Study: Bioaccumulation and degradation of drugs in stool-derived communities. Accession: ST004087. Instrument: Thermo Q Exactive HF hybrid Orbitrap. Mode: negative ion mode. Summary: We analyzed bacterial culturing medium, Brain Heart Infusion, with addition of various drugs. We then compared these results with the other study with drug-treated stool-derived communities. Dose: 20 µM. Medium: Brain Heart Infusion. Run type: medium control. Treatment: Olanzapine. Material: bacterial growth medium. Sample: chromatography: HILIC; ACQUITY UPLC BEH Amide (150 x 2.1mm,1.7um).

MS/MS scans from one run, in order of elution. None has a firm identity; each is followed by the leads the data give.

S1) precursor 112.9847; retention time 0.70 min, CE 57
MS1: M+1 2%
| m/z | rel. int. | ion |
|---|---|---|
| 68.9949 | 100 | CF3- (CO2 lost) |
| 97.9295 | 6 |  |
| 112.9851 | 4 | precursor |
Assignment: Likely Trifluoroacetic acid, O=C(O)C(F)(F)F (C2HF3O2, [M-H]-). Likely class: Carboxylic acids and derivatives. Estimated probability 0.82.
Ranked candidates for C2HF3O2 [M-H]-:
- Trifluoroacetic acid, O=C(O)C(F)(F)F (82%)
- not listed (18%)

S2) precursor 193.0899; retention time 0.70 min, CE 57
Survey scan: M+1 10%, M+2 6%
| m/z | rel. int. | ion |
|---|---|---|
| 79.9565 | 100 |  |
| 80.9641 | 4 | HO3S- (C8H16 lost) |
| 193.0899 | 84 | precursor |
Assignment: Best ion formula, uncertain: C8H17O3S-. Likely class: Organic sulfonic acids and derivatives. Estimated probability 0.54.
Ranked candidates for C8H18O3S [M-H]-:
- octane-1-sulfonic acid, CCCCCCCCS(=O)(=O)O (41%)
- not listed (59%)

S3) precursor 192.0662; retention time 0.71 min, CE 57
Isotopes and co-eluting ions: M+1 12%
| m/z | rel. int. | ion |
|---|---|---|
| 61.9873 | 14 |  |
| 74.0238 | 23 | C2H4NO2- (C8H6O lost) |
| 84.9908 | 7 |  |
| 91.0541 | 20 | C7H7- (C3H3NO3 lost) |
| 145.8617 | 34 |  |
| 147.0447 | 20 | C9H7O2- (CH3NO lost) |
| 148.0756 | 10 | C9H10NO- (CO2 lost) |
| 163.8724 | 26 |  |
| 192.0661 | 100 | precursor |
Assignment: Ion formula C10H10NO3-; adduct and structure open. Likely class: Carboxylic acids and derivatives. Estimated probability 0.99.

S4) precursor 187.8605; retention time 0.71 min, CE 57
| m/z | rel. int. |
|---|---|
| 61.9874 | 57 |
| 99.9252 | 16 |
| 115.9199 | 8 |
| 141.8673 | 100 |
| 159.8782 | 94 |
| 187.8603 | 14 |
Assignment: Likely inorganic or metal-containing ion. Estimated probability 0.80.

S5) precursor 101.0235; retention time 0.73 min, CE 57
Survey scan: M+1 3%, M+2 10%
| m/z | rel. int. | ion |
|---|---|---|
| 55.0177 | 100 | C3H3O- (CH2O2 lost) |
| 68.0467 | 44 |  |
Assignment: Best ion formula, uncertain: C4H5O3-. A better scan would help confirm this. Estimated probability 0.87.

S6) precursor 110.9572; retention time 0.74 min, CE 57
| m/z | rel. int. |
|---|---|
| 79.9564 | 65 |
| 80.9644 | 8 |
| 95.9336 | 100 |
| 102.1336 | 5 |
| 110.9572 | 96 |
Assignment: [M-H]- of CH4O2S2; best candidate, uncertain: (sulfanylsulfonyl)methane, CS(=O)(=O)S. Likely class: Sulfonyls. Estimated probability 0.53. The spectrum may be mixed.
Ranked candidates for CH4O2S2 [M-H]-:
- (sulfanylsulfonyl)methane, CS(=O)(=O)S (53%)
- sulfinosulfanylmethane, CSS(=O)O (14%)
- not listed (33%)

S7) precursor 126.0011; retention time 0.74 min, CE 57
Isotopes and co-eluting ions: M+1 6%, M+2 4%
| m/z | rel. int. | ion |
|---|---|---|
| 56.9795 | 100 | C2HS- (C3H3NO lost) |
| 57.9747 | 69 | CNS- (C4H4O lost) |
| 59.9374 | 7 |  |
| 126.0016 | 14 | precursor |
Assignment: C5H4NOS-; most likely C5H5NOS as [M-H]-. No structure assigned. Estimated probability 0.85.

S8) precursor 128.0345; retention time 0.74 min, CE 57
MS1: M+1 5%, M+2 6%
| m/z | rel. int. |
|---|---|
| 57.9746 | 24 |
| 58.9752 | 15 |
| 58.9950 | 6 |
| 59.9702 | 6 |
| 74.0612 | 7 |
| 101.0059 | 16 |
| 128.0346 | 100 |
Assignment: Best ion formula, uncertain: C5H6NO3-. A better scan would help confirm this.
